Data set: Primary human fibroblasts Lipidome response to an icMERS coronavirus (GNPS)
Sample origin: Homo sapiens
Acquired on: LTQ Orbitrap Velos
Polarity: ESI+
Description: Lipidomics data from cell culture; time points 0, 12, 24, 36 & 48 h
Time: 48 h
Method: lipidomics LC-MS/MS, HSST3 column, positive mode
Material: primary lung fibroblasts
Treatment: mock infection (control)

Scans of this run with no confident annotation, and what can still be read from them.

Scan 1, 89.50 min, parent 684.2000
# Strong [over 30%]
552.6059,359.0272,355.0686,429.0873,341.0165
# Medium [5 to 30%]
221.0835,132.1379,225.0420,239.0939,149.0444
Reads as siloxane background ion. Estimated probability 0.95.

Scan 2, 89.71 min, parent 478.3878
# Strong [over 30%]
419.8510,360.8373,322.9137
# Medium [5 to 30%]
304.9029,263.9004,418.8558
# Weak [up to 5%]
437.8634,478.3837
The ion is C29H52NO4+. A better scan would help confirm this. Much of the strong signal is not assigned to this ion.

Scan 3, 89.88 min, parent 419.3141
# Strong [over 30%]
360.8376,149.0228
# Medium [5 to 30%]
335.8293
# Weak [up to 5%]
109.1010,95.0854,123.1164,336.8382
Likely formula C26H42O4 ([M+H]+, ion C26H43O4+). Much of the strong signal is not assigned to this ion.

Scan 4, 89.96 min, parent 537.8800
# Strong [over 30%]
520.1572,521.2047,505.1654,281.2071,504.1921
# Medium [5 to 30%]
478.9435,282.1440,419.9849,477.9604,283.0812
Reads as inorganic or metal-containing ion. A better scan would help confirm this. Estimated probability 0.78.
